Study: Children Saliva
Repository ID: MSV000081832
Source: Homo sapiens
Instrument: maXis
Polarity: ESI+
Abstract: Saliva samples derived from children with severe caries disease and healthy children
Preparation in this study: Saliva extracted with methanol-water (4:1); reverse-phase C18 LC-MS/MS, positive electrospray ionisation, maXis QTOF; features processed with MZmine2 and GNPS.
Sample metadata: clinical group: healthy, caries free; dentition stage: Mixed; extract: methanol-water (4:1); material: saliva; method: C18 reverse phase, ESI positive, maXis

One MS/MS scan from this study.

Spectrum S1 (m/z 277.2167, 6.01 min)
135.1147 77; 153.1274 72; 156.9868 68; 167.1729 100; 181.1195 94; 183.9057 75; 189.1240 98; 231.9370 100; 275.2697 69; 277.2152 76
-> Best ion formula, uncertain: C18H29O2+. Another ion of the same compound would help confirm this. Some main peaks are unassigned, so the spectrum may be mixed.
